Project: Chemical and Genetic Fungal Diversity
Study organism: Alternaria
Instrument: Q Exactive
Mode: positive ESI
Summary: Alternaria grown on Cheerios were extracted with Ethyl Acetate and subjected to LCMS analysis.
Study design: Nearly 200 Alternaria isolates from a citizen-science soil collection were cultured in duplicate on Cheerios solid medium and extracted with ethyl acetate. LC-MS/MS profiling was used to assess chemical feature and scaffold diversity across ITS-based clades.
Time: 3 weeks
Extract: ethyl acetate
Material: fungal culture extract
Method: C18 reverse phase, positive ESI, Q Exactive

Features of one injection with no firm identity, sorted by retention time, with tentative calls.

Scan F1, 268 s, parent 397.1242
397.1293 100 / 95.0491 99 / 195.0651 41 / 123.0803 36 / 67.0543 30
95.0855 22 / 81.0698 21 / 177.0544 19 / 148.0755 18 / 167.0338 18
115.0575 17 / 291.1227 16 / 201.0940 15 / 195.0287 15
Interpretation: Ranked ion formulas (unconfirmed): C18H25N2O4S2+, score 0.68; C17H21N2O9+, score 0.11. The first would be C18H24N2O4S2 as [M+H]+. Under C18H25N2O4S2+: fragment formulas: 291.1227 C17H23S2+, 201.0940 C10H17O2S+, 195.0651 C10H11O4+, 195.0287 C10H11S2+, 177.0544 C10H9O3+, 167.0338 C8H7O4+, 148.0755 C9H10NO+, 123.0803 C8H11O+, 115.0575 C6H11S+, 95.0855 C7H11+, 95.0491 C6H7O+, 81.0698 C6H9+, 67.0543 C5H7+.

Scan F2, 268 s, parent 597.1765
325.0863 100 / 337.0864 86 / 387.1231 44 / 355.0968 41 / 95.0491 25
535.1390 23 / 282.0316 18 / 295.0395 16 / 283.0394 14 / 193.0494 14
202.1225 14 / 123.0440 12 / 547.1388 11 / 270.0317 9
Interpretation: Ranked ion formulas (unconfirmed): C22H33N2O17+, score 0.56. Under C22H33N2O17+: peaks explained: 547.1388 C21H27N2O15+, 535.1390 C20H27N2O15+, 387.1231 C12H23N2O12+, 355.0968 C11H19N2O11+, 337.0864 C11H17N2O10+, 202.1225 C13H16NO+, 193.0494 C10H9O4+, 123.0440 C7H7O2+, 95.0491 C6H7O+.

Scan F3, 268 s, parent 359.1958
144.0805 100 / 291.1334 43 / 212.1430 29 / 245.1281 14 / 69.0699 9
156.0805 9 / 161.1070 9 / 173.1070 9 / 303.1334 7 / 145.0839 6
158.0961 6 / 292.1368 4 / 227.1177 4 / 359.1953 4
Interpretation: [M+H]+ of C20H26N2O4; best candidate, uncertain: Solitumidine B, C=CC(C)(C)c1[nH]c2ccccc2c1CCNC(=O)CCC(O)C(=O)O. Class: Indoles and derivatives.
Peak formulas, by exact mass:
  359.1953 C20H27N2O4+ precursor
  303.1334 C16H19N2O4+ (C4H8 lost)
  291.1334 C15H19N2O4+ (C5H8 lost)
  245.1281 C14H17N2O2+ (C6H10O2 lost)
  227.1177 C14H15N2O+ (C6H12O3 lost)
  212.1430 C15H18N+ (C5H9NO4 lost)
  173.1070 C11H13N2+ (C9H14O4 lost)
  161.1070 C10H13N2+ (C10H14O4 lost)
  158.0961 C11H12N+
  156.0805 C11H10N+
  144.0805 C10H10N+
  69.0699 C5H9+
Structure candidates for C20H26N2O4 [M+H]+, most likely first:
  Solitumidine B, C=CC(C)(C)c1[nH]c2ccccc2c1CCNC(=O)CCC(O)C(=O)O: 0.67
  something else: 0.33

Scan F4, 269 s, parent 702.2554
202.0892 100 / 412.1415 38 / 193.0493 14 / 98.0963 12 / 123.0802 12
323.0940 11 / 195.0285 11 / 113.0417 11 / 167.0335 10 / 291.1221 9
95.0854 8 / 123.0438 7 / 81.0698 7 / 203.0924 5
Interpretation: By mass alone: 123.0802 C8H11O+, 123.0438 C7H7O2+, 98.0963 C6H12N+, 95.0854 C7H11+, 81.0698 C6H9+.

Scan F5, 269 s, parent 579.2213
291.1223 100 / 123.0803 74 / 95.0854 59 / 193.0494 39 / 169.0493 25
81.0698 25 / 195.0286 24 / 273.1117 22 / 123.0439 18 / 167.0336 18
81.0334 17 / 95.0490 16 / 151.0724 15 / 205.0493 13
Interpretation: Ranked ion formulas (unconfirmed): C32H35O10+, score 0.83. The first would be C32H34O10 as [M+H]+. Under C32H35O10+: fragments: 291.1223 C16H19O5+, 273.1117 C16H17O4+, 205.0493 C11H9O4+, 195.0286 C9H7O5+, 193.0494 C10H9O4+, 169.0493 C8H9O4+, 167.0336 C8H7O4+, 123.0803 C8H11O+, 123.0439 C7H7O2+, 95.0854 C7H11+, 95.0490 C6H7O+, 81.0698 C6H9+, 81.0334 C5H5O+.

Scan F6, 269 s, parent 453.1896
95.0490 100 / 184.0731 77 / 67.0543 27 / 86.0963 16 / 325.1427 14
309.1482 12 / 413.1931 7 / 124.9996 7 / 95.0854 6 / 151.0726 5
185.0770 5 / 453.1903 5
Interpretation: By mass alone: 95.0854 C7H11+, 95.0490 C6H7O+, 86.0963 C5H12N+, 67.0543 C5H7+.

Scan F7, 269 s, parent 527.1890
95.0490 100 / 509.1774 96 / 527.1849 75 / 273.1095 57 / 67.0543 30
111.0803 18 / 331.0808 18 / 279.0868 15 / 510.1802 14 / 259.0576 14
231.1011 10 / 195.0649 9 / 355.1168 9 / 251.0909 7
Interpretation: By mass alone: 111.0803 C7H11O+, 95.0490 C6H7O+, 67.0543 C5H7+. Ranked ion formulas (unconfirmed): C27H28N4NaO6+, score 0.10.

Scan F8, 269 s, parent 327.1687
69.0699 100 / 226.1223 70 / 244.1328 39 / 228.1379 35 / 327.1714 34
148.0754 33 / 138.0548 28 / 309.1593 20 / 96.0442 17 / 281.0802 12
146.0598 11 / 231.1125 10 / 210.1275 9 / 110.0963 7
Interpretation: Ion C19H23N2O3+, likely [M+H]+ of C19H22N2O3; structure open.
Peak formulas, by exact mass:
  327.1714 C19H23N2O3+ precursor
  309.1593 C19H21N2O2+ (H2O lost)
  244.1328 C15H18NO2+ (C4H5NO lost)
  231.1125 C13H15N2O2+ (C6H8O lost)
  228.1379 C15H18NO+ (C4H5NO2 lost)
  226.1223 C15H16NO+ (C4H7NO2 lost)
  210.1275 C15H16N+ (C4H7NO3 lost)
  148.0754 C9H10NO+ (C10H13NO2 lost)
  146.0598 C9H8NO+ (C10H15NO2 lost)
  138.0548 C7H8NO2+ (C12H15NO lost)
  110.0963 C7H12N+
  96.0442 C5H6NO+
  69.0699 C5H9+

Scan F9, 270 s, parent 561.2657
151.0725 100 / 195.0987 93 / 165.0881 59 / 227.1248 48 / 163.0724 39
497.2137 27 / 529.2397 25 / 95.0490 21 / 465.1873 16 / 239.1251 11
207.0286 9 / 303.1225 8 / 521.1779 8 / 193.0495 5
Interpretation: Best ion formula, uncertain: C28H42NaO10+. A better scan would help confirm this.
Peak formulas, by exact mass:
  529.2397 C27H38NaO9+ (CH4O lost)
  303.1225 C17H19O5+
  239.1251 C11H20NaO4+
  227.1248 C10H20NaO4+
  207.0286 C10H7O5+
  195.0987 C9H16NaO3+
  193.0495 C10H9O4+
  165.0881 C8H14NaO2+
  163.0724 C8H12NaO2+
  151.0725 C7H12NaO2+
  95.0490 C6H7O+

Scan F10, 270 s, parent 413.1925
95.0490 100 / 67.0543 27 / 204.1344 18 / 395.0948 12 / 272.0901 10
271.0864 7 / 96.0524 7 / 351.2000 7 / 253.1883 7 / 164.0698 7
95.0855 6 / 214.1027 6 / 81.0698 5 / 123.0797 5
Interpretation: Best ion formula, uncertain: C22H30NaO6+.
Peak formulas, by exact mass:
  123.0797 C8H11O+
  95.0855 C7H11+
  95.0490 C6H7O+
  81.0698 C6H9+
  67.0543 C5H7+

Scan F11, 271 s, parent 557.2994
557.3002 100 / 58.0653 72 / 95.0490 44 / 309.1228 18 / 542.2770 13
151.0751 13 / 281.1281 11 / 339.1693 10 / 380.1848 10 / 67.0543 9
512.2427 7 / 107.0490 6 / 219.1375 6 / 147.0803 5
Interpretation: Best ion formula, uncertain: C24H46NO13+. What was isolated is the M+1 isotope of that ion.

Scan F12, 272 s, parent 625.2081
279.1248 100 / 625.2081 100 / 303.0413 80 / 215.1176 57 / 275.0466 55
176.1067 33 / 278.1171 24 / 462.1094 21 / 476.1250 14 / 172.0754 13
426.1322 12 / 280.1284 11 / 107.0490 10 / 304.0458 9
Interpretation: By mass alone: 107.0490 C7H7O+.

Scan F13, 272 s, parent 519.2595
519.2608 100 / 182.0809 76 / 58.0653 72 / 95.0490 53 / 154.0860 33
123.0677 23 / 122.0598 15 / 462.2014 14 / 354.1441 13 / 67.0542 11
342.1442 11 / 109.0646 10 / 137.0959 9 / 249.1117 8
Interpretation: Best ion formula, uncertain: C29H35N4O5+.
Peak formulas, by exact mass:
  519.2608 C29H35N4O5+ precursor
  462.2014 C26H28N3O5+ (C3H7N lost)
  354.1441 C19H20N3O4+ (C10H15NO lost)
  342.1442 C18H20N3O4+ (C11H15NO lost)
  249.1117 C14H17O4+
  182.0809 C9H12NO3+
  154.0860 C8H12NO2+
  137.0959 C9H13O+
  123.0677 C7H9NO+•
  122.0598 C7H8NO+
  109.0646 C7H9O+
  95.0490 C6H7O+
  67.0542 C5H7+
  58.0653 C3H8N+

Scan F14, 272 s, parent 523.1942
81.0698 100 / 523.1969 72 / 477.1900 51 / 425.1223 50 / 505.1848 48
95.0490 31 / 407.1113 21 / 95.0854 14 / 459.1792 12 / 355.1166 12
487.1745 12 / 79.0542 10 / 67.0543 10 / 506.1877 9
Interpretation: Best ion formula, uncertain: C29H31O9+.
Peak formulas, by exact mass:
  523.1969 C29H31O9+ precursor
  505.1848 C29H29O8+ (H2O lost)
  487.1745 C29H27O7+ (2 H2O lost)
  477.1900 C28H29O7+ (CH2O2 lost)
  459.1792 C28H27O6+ (CH2O2 + H2O lost)
  425.1223 C23H21O8+ (C6H10O lost)
  407.1113 C23H19O7+ (C6H12O2 lost)
  355.1166 C20H19O6+ (C9H12O3 lost)
  95.0854 C7H11+
  95.0490 C6H7O+
  81.0698 C6H9+
  79.0542 C6H7+
  67.0543 C5H7+

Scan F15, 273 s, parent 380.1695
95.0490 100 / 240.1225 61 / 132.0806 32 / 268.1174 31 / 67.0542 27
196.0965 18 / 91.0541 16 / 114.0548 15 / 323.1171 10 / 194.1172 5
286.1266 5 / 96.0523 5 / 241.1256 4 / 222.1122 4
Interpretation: Ion C19H26NO7+, likely [M+H]+ of C19H25NO7; structure open.
Peak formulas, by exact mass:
  268.1174 C13H18NO5+ (C6H8O2 lost)
  240.1225 C12H18NO4+ (C7H8O3 lost)
  222.1122 C12H16NO3+ (C7H10O4 lost)
  196.0965 C10H14NO3+ (C9H12O4 lost)
  194.1172 C11H16NO2+ (C8H10O5 lost)
  132.0806 C9H10N+
  114.0548 C5H8NO2+
  95.0490 C6H7O+
  91.0541 C7H7+
  67.0542 C5H7+

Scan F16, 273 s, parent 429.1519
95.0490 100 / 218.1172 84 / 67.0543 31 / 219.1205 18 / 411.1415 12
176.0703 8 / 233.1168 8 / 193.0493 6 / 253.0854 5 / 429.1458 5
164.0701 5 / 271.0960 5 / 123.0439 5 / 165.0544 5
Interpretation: Mass differences fit H2O to 411.1415. By mass alone: 95.0490 C6H7O+, 67.0543 C5H7+.

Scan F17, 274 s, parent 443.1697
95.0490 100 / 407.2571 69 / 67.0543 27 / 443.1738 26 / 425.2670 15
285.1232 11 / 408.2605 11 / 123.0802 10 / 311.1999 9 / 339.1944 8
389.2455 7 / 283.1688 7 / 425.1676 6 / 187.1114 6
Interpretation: Ion C24H27O8+, likely [M+H]+ of C24H26O8; structure open.
Peak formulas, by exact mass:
  443.1738 C24H27O8+ precursor
  311.1999 C21H27O2+ (C3O6 lost)
  283.1688 C19H23O2+ (C5H4O6 lost)
  187.1114 C13H15O+
  123.0802 C8H11O+
  95.0490 C6H7O+
  67.0543 C5H7+

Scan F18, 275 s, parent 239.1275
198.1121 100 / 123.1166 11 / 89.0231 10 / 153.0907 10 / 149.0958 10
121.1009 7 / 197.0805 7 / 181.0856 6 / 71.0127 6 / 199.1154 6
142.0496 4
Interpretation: Ion C13H19O4+, likely [M+H]+ of C13H18O4; structure open. Some main peaks are unassigned, so the spectrum may be mixed.

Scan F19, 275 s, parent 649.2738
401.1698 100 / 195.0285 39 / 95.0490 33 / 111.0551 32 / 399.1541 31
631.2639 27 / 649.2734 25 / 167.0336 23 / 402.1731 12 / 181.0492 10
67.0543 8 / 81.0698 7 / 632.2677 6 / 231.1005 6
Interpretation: Mass differences fit H2O to 631.2639. Ranked ion formulas (unconfirmed): C35H41N2O10+, score 0.64; C34H38N6NaO6+, score 0.23. The first would be C35H40N2O10 as [M+H]+. Under C35H41N2O10+: fragments: 631.2639 C35H39N2O9+, 401.1698 C21H25N2O6+, 399.1541 C21H23N2O6+, 231.1005 C14H15O3+, 195.0285 C9H7O5+, 181.0492 C9H9O4+, 167.0336 C8H7O4+, 111.0551 C5H7N2O+, 95.0490 C6H7O+, 81.0698 C6H9+, 67.0543 C5H7+.

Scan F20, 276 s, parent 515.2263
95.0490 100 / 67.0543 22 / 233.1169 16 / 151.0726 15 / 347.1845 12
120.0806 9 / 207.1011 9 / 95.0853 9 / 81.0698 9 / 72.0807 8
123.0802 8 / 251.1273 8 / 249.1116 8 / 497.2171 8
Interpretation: Ion C28H35O9+, likely [M+H]+ of C28H34O9; structure open.
Peak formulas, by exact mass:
  497.2171 C28H33O8+ (H2O lost)
  347.1845 C20H27O5+ (C8H8O4 lost)
  251.1273 C14H19O4+
  249.1116 C14H17O4+
  233.1169 C14H17O3+
  207.1011 C12H15O3+
  123.0802 C8H11O+
  95.0853 C7H11+
  95.0490 C6H7O+
  81.0698 C6H9+
  67.0543 C5H7+

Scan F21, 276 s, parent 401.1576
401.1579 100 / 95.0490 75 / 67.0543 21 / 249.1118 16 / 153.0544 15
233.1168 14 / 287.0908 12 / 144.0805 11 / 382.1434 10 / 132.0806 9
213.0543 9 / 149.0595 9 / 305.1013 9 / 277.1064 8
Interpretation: Ion C22H25O7+, likely [M+H]+ of C22H24O7; structure open.
Peak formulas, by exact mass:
  401.1579 C22H25O7+ precursor
  305.1013 C16H17O6+ (C6H8O lost)
  287.0908 C16H15O5+ (C6H10O2 lost)
  277.1064 C15H17O5+ (C7H8O2 lost)
  249.1118 C14H17O4+ (C8H8O3 lost)
  233.1168 C14H17O3+ (C8H8O4 lost)
  213.0543 C13H9O3+ (C9H16O4 lost)
  153.0544 C8H9O3+
  149.0595 C9H9O2+
  95.0490 C6H7O+
  67.0543 C5H7+

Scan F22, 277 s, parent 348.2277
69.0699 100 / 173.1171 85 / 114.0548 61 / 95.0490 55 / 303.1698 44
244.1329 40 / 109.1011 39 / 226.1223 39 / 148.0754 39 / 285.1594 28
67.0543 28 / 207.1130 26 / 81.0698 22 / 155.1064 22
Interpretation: Mass differences fit C2H7N to 303.1698. Ranked ion formulas (unconfirmed): C19H30N3O3+, score 0.77. The first would be C19H29N3O3 as [M+H]+. Under C19H30N3O3+: assigned ions: 303.1698 C17H23N2O3+, 285.1594 C17H21N2O2+, 244.1329 C15H18NO2+, 207.1130 C11H15N2O2+, 173.1171 C9H17O3+, 155.1064 C9H15O2+, 148.0754 C9H10NO+, 114.0548 C5H8NO2+, 109.1011 C8H13+, 95.0490 C6H7O+, 81.0698 C6H9+, 69.0699 C5H9+, 67.0543 C5H7+.

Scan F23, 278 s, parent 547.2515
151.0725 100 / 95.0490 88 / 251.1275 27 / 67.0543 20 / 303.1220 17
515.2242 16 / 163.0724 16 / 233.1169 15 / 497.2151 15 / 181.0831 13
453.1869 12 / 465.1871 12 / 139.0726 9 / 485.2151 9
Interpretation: By mass alone: 95.0490 C6H7O+, 67.0543 C5H7+. Ranked ion formulas (unconfirmed): C27H40NaO10+, score 0.10.

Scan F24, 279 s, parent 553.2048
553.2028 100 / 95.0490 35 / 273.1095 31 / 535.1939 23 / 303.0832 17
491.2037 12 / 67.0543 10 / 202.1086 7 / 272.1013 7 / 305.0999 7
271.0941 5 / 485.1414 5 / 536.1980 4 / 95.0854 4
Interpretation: Mass differences fit H2O to 535.1939, C5H8 to 485.1414. By mass alone: 95.0854 C7H11+, 95.0490 C6H7O+, 67.0543 C5H7+. Ranked ion formulas (unconfirmed): C29H30N4NaO6+, score 0.22.

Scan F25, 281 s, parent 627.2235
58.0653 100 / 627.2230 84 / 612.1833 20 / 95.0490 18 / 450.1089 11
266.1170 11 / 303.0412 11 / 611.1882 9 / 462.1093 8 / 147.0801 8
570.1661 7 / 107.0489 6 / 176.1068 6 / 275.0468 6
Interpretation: By mass alone: 107.0489 C7H7O+, 95.0490 C6H7O+, 58.0653 C3H8N+.

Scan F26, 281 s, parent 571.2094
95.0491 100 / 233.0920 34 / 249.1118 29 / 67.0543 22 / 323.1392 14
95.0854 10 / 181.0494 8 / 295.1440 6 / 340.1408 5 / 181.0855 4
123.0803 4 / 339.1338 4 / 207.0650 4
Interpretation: By mass alone: 95.0854 C7H11+, 95.0491 C6H7O+, 67.0543 C5H7+. Ranked ion formulas (unconfirmed): C29H35N2O8S+, score 0.20.

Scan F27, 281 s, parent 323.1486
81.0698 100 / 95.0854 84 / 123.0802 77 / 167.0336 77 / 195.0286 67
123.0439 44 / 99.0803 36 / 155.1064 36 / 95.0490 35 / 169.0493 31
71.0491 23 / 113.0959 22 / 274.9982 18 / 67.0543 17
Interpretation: [M+H]+ of C17H22O6; best candidate, uncertain: COC1CCCC(C)OC(=O)Cc2cc(O)cc(O)c2C(=O)C1.
Peak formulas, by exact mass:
  195.0286 C9H7O5+ (C8H16O lost)
  169.0493 C8H9O4+ (C9H14O2 lost)
  167.0336 C8H7O4+ (C9H16O2 lost)
  155.1064 C9H15O2+ (C8H8O4 lost)
  123.0802 C8H11O+
  123.0439 C7H7O2+
  113.0959 C7H13O+
  99.0803 C6H11O+
  95.0854 C7H11+
  95.0490 C6H7O+
  81.0698 C6H9+
  71.0491 C4H7O+
  67.0543 C5H7+
Structure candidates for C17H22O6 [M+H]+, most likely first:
  COC1CCCC(C)OC(=O)Cc2cc(O)cc(O)c2C(=O)C1: 0.57
  COC1CCC(=O)c2c(O)cc(O)cc2CC(=O)OC(C)CC1: 0.05
  something else: 0.38

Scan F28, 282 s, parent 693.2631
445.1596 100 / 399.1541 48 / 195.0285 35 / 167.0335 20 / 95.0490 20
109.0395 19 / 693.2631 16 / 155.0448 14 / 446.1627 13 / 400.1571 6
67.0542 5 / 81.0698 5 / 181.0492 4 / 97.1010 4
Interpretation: By mass alone: 155.0448 C6H7N2O3+, 109.0395 C5H5N2O+, 95.0490 C6H7O+, 67.0542 C5H7+. Ranked ion formulas (unconfirmed): C36H41N2O12+, score 0.13.

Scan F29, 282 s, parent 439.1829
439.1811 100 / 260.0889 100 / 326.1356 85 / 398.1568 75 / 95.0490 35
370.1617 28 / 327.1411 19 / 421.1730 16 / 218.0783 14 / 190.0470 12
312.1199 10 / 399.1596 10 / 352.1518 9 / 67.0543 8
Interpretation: Ion C22H28N2NaO6+, likely [M+Na]+ of C22H28N2O6; structure open. This ion alone may not settle the call.
Peak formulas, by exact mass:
  439.1811 C22H28N2NaO6+ precursor
  421.1730 C22H26N2NaO5+ (H2O lost)
  398.1568 C20H25NNaO6+ (C2H3N lost)
  370.1617 C19H25NNaO5+ (C3H3NO lost)
  352.1518 C19H23NNaO4+ (C3H5NO2 lost)
  326.1356 C17H21NNaO4+ (C5H7NO2 lost)
  312.1199 C16H19NNaO4+ (C6H9NO2 lost)
  260.0889 C12H15NNaO4+ (C10H13NO2 lost)
  218.0783 C10H13NNaO3+
  190.0470 C8H9NNaO3+
  95.0490 C6H7O+
  67.0543 C5H7+
